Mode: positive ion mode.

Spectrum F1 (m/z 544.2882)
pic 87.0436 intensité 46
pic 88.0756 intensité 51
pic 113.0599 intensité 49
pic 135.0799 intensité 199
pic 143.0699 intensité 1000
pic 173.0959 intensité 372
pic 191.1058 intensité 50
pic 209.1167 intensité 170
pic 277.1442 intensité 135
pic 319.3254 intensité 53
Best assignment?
Ion C30H42NO8+, likely [M+NH4]+ of C30H38O8; structure open. Class: Benzene and substituted derivatives. RT 304 s.
Peak formulas, by exact mass: 87.0436 C4H7O2+ | 113.0599 C6H9O2+ | 135.0799 C9H11O+ | 143.0699 C7H11O3+ | 173.0959 C12H13O+ | 191.1058 C12H15O2+ | 209.1167 C12H17O3+ | 277.1442 C19H19NO+•

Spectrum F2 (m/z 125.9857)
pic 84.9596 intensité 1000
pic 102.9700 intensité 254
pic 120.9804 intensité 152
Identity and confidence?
Likely calcium adduct ion: CaC3H4NO2+. RT 294 s.

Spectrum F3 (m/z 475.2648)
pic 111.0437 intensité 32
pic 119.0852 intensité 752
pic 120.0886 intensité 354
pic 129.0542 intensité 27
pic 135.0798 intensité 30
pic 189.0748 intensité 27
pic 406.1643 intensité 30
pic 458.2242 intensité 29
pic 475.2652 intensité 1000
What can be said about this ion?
Ion C25H40NaO7+, likely [M+Na]+ of C25H40O7; structure open. This ion alone may not settle the call. RT 300 s.
Peak formulas, by exact mass: 111.0437 C6H7O2+ | 119.0852 C9H11+ | 135.0798 C9H11O+ | 475.2652 C25H40NaO7+ (precursor)

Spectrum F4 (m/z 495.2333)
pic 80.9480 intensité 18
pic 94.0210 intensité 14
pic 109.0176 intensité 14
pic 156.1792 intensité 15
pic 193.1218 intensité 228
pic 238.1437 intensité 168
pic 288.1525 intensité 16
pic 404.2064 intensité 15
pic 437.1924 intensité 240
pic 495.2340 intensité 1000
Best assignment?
No formula scored well. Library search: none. RT 298 s.

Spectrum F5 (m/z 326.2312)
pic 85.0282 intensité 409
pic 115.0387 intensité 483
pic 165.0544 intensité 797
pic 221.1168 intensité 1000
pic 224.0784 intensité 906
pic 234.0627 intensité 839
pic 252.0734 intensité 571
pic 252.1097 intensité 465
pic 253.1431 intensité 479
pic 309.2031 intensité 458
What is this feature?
The ion is C18H32NO4+. This scan alone may not settle the call. Much of the strong signal is not assigned to this ion. RT 310 s.

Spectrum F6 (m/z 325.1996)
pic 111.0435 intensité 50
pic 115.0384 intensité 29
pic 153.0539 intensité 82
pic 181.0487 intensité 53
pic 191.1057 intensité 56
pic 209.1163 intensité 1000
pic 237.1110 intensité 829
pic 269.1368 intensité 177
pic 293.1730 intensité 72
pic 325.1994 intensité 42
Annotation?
Ion C18H29O5+, likely [M+H]+ of C18H28O5; structure open. RT 292 s.
Peak formulas, by exact mass: 111.0435 C6H7O2+ | 153.0539 C8H9O3+ | 181.0487 C9H9O4+ | 191.1057 C12H15O2+ | 209.1163 C12H17O3+ | 237.1110 C13H17O4+ loss of C5H12O | 269.1368 C14H21O5+ loss of C4H8 | 293.1730 C17H25O4+ loss of CH4O | 325.1994 C18H29O5+ (precursor)

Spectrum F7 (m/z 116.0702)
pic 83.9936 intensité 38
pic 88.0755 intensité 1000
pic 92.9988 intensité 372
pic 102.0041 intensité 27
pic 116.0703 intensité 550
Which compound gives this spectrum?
Ion C5H10NO2+, likely [M+H]+ of C5H9NO2; structure open. RT 306 s.
Peak formulas, by exact mass: 88.0755 C4H10NO+ loss of CO | 116.0703 C5H10NO2+ (precursor)

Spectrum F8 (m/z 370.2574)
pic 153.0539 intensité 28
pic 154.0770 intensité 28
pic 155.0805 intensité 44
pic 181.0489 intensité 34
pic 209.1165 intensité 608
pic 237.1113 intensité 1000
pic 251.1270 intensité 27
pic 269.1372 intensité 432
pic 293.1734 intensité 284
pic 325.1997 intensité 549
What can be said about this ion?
Tentative composition C20H36NO5+. RT 294 s.
Peak formulas, by exact mass: 209.1165 C12H17O3+ | 269.1372 C14H21O5+ | 293.1734 C17H25O4+ loss of C3H11NO | 325.1997 C18H29O5+ loss of C2H7N

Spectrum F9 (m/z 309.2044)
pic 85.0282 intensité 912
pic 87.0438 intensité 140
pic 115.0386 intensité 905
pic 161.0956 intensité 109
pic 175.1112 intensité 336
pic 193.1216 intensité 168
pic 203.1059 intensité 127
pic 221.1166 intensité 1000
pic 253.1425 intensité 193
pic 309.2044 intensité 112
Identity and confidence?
Ion C18H29O4+, likely [M+H]+ of C18H28O4; structure open. RT 308 s.
Peak formulas, by exact mass: 85.0282 C4H5O2+ | 87.0438 C4H7O2+ | 115.0386 C5H7O3+ | 161.0956 C11H13O+ | 175.1112 C12H15O+ | 193.1216 C12H17O2+ | 221.1166 C13H17O3+ loss of C5H12O | 253.1425 C14H21O4+ loss of C4H8 | 309.2044 C18H29O4+ (precursor)

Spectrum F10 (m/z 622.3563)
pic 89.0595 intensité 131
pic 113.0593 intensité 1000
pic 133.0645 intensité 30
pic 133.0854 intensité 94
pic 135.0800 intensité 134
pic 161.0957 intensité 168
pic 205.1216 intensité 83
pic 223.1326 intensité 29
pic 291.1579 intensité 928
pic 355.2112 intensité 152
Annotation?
Ion C33H52NO10+, likely [M+NH4]+ of C33H48O10; structure open. Class: Benzene and substituted derivatives. RT 298 s.
Peak formulas, by exact mass: 89.0595 C4H9O2+ | 113.0593 C6H9O2+ | 133.0854 C6H13O3+ | 135.0800 C9H11O+ | 161.0957 C11H13O+ | 205.1216 C13H17O2+ | 291.1579 C17H23O4+ | 355.2112 C19H31O6+
Possible structures for C33H48O10 [M+NH4]+ (probability): 0.15 C=C(C)C(=O)OCCOCCOc1ccc(C(C)(C)c2ccc(OCCOCCOCCOCCOCCO)cc2)cc1 (in silico) | 0.05 C=C(C)C(=O)OCCOCCOCCOc1ccc(C(C)(C)c2ccc(OCCOCCOCCOCCO)cc2)cc1 (in silico) | 0.80 not listed

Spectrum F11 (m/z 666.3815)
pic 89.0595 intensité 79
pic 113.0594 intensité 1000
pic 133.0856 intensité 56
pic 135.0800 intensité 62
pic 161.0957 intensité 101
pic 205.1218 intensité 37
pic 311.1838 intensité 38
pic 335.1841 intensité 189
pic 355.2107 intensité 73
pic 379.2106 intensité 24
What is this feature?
Ion C35H56NO11+, likely [M+NH4]+ of C35H52O11; structure open. Class: Benzene and substituted derivatives. RT 293 s.
Peak formulas, by exact mass: 89.0595 C4H9O2+ | 113.0594 C6H9O2+ | 133.0856 C6H13O3+ | 135.0800 C9H11O+ | 161.0957 C11H13O+ | 335.1841 C19H27O5+ | 355.2107 C19H31O6+
Possible structures for C35H52O11 [M+NH4]+ (probability): 0.08 C=C(C)C(=O)OCCOCCOCCOc1ccc(C(C)(C)c2ccc(OCCOCCOCCOCCOCCO)cc2)cc1 (in silico) | 0.05 C=C(C)C(=O)OCCOCCOCCOCCOCCOCCOc1ccc(C(C)(C)c2ccc(OCCOCCO)cc2)cc1 (in silico) | 0.87 not listed

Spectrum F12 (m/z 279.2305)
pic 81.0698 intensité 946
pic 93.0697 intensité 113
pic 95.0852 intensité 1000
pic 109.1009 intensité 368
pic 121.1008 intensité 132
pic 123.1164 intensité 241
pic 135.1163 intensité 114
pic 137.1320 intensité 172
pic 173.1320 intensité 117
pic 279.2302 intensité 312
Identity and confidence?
Likely the lipid FA 18:3 (C18H30O2, [M+H]+). RT 308 s.
Peak formulas, by exact mass: 81.0698 C6H9+ | 93.0697 C7H9+ | 95.0852 C7H11+ | 109.1009 C8H13+ | 121.1008 C9H13+ | 123.1164 C9H15+ | 135.1163 C10H15+ | 137.1320 C10H17+ | 279.2302 C18H31O2+ (precursor)

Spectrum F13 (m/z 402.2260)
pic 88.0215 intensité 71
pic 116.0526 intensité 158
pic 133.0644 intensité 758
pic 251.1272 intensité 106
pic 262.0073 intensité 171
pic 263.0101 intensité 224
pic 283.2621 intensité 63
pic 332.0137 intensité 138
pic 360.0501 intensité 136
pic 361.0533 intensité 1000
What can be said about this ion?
The ion is C23H32NO5+. This scan alone may not settle the call. Much of the strong signal is not assigned to this ion. RT 309 s.

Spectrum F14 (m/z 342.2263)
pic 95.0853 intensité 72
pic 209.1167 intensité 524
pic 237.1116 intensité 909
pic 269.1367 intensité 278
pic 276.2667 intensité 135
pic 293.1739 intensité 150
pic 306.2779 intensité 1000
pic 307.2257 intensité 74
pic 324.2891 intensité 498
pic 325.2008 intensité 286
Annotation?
Ion C18H32NO5+, likely [M+NH4]+ of C18H28O5; structure open. Much of the strong signal is not assigned to this ion. RT 294 s.

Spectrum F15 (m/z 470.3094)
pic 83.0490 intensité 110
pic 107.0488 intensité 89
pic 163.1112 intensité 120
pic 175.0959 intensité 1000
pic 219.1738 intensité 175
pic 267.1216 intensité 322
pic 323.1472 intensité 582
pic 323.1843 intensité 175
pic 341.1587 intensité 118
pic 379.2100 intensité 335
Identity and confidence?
Ion C25H44NO7+, likely [M+NH4]+ of C25H40O7; structure open. RT 299 s.
Peak formulas, by exact mass: 83.0490 C5H7O+ | 107.0488 C7H7O+ | 163.1112 C11H15O+ | 175.0959 C8H15O4+ | 219.1738 C15H23O+ | 267.1216 C14H19O5+ | 323.1843 C18H27O5+ | 341.1587 C17H25O7+
Possible structures for C25H40O7 [M+NH4]+ (probability): 0.20 CCC(=O)OCC(CO)(CO)COC(=O)CCc1cc(C(C)(C)C)c(O)c(C(C)(C)C)c1 (in silico) | 0.80 not listed

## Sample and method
Organism or sample type: Homo sapiens
Acquired on: Q Exactive
Extract: methanol-water (1:1)
Material: tooth powder
Method: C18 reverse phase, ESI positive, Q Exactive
Clinical group: no disease reported
Title: phase2 1000 teeth
Keywords: Teeth, Stains
Accession: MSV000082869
